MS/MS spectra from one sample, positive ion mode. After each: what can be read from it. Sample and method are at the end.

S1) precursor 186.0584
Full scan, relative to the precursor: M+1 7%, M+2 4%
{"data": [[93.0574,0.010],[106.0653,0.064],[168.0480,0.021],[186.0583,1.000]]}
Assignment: Precursor loses H2O to 168.0480. Tentative composition C8H12NO2S+. The call may need more than this one scan. Confidence 0.81. It comes off at 10.0 min. CE 30.

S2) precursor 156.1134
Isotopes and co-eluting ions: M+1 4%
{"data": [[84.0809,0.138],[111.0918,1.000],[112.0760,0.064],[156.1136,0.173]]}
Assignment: Precursor loses CH3NO to 111.0918. C7H14N3O+; most likely C7H13N3O as [M+H]+. No structure assigned. Confidence 0.71. It comes off at 10.0 min. CE 30.

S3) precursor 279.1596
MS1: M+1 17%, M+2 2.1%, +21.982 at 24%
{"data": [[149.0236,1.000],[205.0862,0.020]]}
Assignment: Tentatively Dibutyl phthalate, CCCCOC(=O)c1ccccc1C(=O)OCCCC or a related isomer (C16H22O4, [M+H]+). Confidence 0.64. It comes off at 10.0 min. CE 30.
Possible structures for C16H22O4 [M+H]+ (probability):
  Dibutyl phthalate, CCCCOC(=O)c1ccccc1C(=O)OCCCC (0.48)
  Diisobutyl phthalate, CC(C)COC(=O)c1ccccc1C(=O)OCC(C)C (0.07)
  Octyl hydrogen phthalate, CCCCCCCCOC(=O)c1ccccc1C(=O)O (0.05)
  MEHP, CCCCC(CC)COC(=O)c1ccccc1C(=O)O (0.04)
  other (0.36)

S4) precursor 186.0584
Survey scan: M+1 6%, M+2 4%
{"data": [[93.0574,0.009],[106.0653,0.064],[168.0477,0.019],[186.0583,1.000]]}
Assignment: Precursor loses H2O to 168.0477. Tentative composition C8H12NO2S+. The call may need more than this one scan. Confidence 0.82. It comes off at 10.1 min. CE 30.

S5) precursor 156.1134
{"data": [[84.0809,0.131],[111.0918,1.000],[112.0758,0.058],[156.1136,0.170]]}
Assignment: Precursor loses CH3NO to 111.0918. Fragment formulas: 112.0758 C6H10NO+, 111.0918 C6H11N2+, 84.0809 C5H10N+. C7H14N3O+; most likely C7H13N3O as [M+H]+. No structure assigned. Confidence 0.71. It comes off at 10.1 min. CE 30.

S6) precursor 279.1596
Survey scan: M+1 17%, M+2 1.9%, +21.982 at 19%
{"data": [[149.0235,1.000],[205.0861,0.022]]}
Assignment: Tentatively Dibutyl phthalate, CCCCOC(=O)c1ccccc1C(=O)OCCCC or a related isomer (C16H22O4, [M+H]+). Class: Benzene and substituted derivatives. Confidence 0.64. It comes off at 10.1 min. CE 30.
Possible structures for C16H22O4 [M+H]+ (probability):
  Dibutyl phthalate, CCCCOC(=O)c1ccccc1C(=O)OCCCC (0.48)
  Diisobutyl phthalate, CC(C)COC(=O)c1ccccc1C(=O)OCC(C)C (0.07)
  Octyl hydrogen phthalate, CCCCCCCCOC(=O)c1ccccc1C(=O)O (0.05)
  MEHP, CCCCC(CC)COC(=O)c1ccccc1C(=O)O (0.04)
  other (0.36)

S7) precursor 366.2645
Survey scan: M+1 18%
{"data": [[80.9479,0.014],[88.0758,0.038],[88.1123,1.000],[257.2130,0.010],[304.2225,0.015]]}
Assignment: Tentative composition C21H36NO4+. Confidence 0.76. It comes off at 10.1 min. CE 30.

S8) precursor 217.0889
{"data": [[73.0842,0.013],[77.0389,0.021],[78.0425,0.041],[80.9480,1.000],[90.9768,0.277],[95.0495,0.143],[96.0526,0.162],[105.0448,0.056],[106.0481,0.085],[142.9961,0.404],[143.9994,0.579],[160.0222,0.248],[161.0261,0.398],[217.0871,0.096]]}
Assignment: Precursor loses C4H8 to 161.0261. Small ions: 95.0495 C6H7O+. No formula scored well. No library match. It comes off at 10.1 min. CE 30.

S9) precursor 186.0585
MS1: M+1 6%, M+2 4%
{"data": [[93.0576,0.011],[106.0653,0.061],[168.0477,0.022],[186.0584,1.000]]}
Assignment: Precursor loses H2O to 168.0477. Tentative composition C8H12NO2S+. The call may need more than this one scan. Confidence 0.82. It comes off at 10.1 min. CE 30.

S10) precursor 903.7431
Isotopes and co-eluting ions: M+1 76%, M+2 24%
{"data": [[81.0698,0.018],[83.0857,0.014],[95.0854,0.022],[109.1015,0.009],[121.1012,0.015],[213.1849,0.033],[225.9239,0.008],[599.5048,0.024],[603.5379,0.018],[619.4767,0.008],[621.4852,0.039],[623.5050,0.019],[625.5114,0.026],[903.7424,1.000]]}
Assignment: Peaks explained: 621.4852 C39H66NaO4+, 213.1849 C13H25O2+. Tentative composition C57H100NaO6+. It comes off at 10.1 min. CE 30.

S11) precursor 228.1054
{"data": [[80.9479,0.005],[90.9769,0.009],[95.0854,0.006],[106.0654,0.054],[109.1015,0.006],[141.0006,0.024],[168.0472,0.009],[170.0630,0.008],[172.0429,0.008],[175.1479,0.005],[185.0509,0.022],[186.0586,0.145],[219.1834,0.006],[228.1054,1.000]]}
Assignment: Precursor loses C3H6 to 186.0586. Candidate ion formulas, none certain: C11H18NO2S+ (70% of fragment height). If right, neutral C11H17NO2S, [M+H]+. Under C11H18NO2S+: fragments: 186.0586 C8H12NO2S+, 106.0654 C7H8N+. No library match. It comes off at 10.1 min. CE 30.

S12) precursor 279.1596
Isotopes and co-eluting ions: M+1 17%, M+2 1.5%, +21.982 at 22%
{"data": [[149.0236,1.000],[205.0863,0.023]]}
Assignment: Tentatively Dibutyl phthalate, CCCCOC(=O)c1ccccc1C(=O)OCCCC or a related isomer (C16H22O4, [M+H]+). Confidence 0.63. It comes off at 10.1 min. CE 30.
Possible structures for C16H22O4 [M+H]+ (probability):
  Dibutyl phthalate, CCCCOC(=O)c1ccccc1C(=O)OCCCC (0.48)
  Diisobutyl phthalate, CC(C)COC(=O)c1ccccc1C(=O)OCC(C)C (0.07)
  Octyl hydrogen phthalate, CCCCCCCCOC(=O)c1ccccc1C(=O)O (0.05)
  MEHP, CCCCC(CC)COC(=O)c1ccccc1C(=O)O (0.04)
  other (0.36)

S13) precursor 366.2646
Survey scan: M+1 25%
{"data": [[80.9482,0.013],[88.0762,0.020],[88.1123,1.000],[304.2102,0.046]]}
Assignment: Tentative composition C21H36NO4+. Confidence 0.68. It comes off at 10.1 min. CE 30.

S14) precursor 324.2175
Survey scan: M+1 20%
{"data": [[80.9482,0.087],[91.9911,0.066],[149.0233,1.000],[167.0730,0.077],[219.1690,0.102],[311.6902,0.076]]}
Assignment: Tentative composition C18H30NO4+. Confidence 0.73. It comes off at 10.1 min. CE 30.

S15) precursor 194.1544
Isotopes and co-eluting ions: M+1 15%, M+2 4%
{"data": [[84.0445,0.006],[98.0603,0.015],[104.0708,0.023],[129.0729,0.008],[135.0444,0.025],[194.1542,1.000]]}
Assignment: Tentative composition C12H20NO+. The call may need more than this one scan. It comes off at 10.1 min. CE 30.

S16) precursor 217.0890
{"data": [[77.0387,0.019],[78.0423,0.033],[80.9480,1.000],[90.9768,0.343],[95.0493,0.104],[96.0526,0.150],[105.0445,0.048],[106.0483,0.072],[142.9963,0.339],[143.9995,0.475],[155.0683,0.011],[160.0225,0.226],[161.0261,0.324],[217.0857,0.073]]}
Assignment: Precursor loses C4H8 to 161.0261. Small ions: 95.0493 C6H7O+. No formula scored well. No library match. The spectrum may be mixed. It comes off at 10.1 min. CE 30.

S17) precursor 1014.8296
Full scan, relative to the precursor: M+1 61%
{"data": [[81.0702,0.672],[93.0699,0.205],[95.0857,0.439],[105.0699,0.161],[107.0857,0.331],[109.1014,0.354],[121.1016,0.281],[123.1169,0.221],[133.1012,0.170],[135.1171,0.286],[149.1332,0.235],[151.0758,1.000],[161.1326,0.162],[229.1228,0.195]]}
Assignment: Small ions: 151.0758 C9H11O2+, 149.1332 C11H17+, 135.1171 C10H15+, 121.1016 C9H13+, 109.1014 C8H13+, 107.0857 C8H11+, 95.0857 C7H11+, 81.0702 C6H9+. No formula scored well. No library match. It comes off at 10.2 min. CE 30.

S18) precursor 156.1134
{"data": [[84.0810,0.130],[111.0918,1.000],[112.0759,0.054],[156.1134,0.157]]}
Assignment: Precursor loses CH3NO to 111.0918. C7H14N3O+; most likely C7H13N3O as [M+H]+. No structure assigned. Confidence 0.71. It comes off at 10.2 min. CE 30.

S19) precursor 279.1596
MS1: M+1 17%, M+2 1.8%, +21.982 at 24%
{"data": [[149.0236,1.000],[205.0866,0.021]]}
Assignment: Tentatively Dibutyl phthalate, CCCCOC(=O)c1ccccc1C(=O)OCCCC or a related isomer (C16H22O4, [M+H]+). Confidence 0.64. It comes off at 10.2 min. CE 30.
Possible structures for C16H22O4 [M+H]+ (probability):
  Dibutyl phthalate, CCCCOC(=O)c1ccccc1C(=O)OCCCC (0.48)
  Diisobutyl phthalate, CC(C)COC(=O)c1ccccc1C(=O)OCC(C)C (0.07)
  Octyl hydrogen phthalate, CCCCCCCCOC(=O)c1ccccc1C(=O)O (0.05)
  MEHP, CCCCC(CC)COC(=O)c1ccccc1C(=O)O (0.04)
  other (0.36)

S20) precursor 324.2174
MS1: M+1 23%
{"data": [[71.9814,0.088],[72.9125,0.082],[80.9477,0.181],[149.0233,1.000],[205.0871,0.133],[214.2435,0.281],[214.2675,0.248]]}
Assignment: Tentative composition C18H30NO4+. Class: Benzene and substituted derivatives. This scan alone may not settle the call. Confidence 0.88. It comes off at 10.2 min. CE 30.

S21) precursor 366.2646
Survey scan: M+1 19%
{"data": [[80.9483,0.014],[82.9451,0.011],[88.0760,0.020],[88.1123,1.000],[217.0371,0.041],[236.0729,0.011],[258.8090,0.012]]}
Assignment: Tentative composition C21H36NO4+. Confidence 0.74. It comes off at 10.2 min. CE 30.

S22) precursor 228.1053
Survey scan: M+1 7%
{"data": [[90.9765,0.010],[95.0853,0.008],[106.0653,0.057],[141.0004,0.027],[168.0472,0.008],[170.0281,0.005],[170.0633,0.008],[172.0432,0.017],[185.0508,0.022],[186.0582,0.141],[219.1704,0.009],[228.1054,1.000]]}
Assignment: Precursor loses C3H6 to 186.0582, C4H8 to 172.0432. Small ions: 106.0653 C7H8N+, 95.0853 C7H11+. Candidate ion formulas, none certain: C11H18NO2S+ (78% of fragment height). If right, neutral C11H17NO2S, [M+H]+. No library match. It comes off at 10.2 min. CE 30.

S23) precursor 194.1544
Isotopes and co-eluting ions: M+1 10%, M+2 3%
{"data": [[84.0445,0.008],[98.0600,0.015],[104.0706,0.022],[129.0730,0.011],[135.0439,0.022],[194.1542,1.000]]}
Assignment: Tentative composition C12H20NO+. The call may need more than this one scan. It comes off at 10.2 min. CE 30.

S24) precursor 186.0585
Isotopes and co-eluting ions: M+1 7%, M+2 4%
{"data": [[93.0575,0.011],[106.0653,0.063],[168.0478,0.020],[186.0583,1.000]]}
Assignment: Precursor loses H2O to 168.0478. Tentative composition C8H12NO2S+. The call may need more than this one scan. Confidence 0.82. It comes off at 10.2 min. CE 30.

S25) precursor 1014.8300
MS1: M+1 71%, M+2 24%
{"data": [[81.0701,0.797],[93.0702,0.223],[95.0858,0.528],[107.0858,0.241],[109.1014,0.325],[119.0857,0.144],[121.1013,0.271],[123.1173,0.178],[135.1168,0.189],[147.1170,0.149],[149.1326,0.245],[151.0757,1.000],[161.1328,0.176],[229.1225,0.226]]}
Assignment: Small ions: 151.0757 C9H11O2+, 149.1326 C11H17+, 121.1013 C9H13+, 109.1014 C8H13+, 107.0858 C8H11+, 95.0858 C7H11+, 93.0702 C7H9+, 81.0701 C6H9+. No formula scored well. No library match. It comes off at 10.2 min. CE 30.

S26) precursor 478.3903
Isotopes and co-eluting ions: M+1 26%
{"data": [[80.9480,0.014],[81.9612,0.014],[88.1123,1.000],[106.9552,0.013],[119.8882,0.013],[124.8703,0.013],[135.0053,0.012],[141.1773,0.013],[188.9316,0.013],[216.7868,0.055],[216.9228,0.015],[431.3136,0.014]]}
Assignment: Tentative composition C29H52NO4+. Confidence 0.61. It comes off at 10.2 min. CE 30.

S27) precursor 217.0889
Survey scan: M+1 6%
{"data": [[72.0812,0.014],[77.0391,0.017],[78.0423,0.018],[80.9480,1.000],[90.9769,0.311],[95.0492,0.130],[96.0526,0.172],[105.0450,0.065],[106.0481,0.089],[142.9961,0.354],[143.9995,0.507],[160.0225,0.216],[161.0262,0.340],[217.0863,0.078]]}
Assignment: Precursor loses C4H8 to 161.0262. Small ions: 95.0492 C6H7O+. No formula scored well. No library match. It comes off at 10.2 min. CE 30.

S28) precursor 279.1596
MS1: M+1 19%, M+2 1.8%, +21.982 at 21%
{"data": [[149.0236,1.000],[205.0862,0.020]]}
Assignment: Tentatively Dibutyl phthalate, CCCCOC(=O)c1ccccc1C(=O)OCCCC or a related isomer (C16H22O4, [M+H]+). Confidence 0.63. It comes off at 10.2 min. CE 30.
Possible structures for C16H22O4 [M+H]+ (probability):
  Dibutyl phthalate, CCCCOC(=O)c1ccccc1C(=O)OCCCC (0.47)
  Diisobutyl phthalate, CC(C)COC(=O)c1ccccc1C(=O)OCC(C)C (0.07)
  Octyl hydrogen phthalate, CCCCCCCCOC(=O)c1ccccc1C(=O)O (0.05)
  MEHP, CCCCC(CC)COC(=O)c1ccccc1C(=O)O (0.04)
  other (0.37)

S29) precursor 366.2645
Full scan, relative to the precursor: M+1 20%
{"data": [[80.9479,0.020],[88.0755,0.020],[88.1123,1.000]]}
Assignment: Tentative composition C21H36NO4+. Confidence 0.87. It comes off at 10.2 min. CE 30.

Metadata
Source: Arabidopsis thaliana
Acquired on: Thermo Q Exactive HF hybrid Orbitrap
Material: plant tissue
Method: lipidomics, CSH C18, positive mode
Study: Arabidopsis Nit1 knockout metabolomics
Repository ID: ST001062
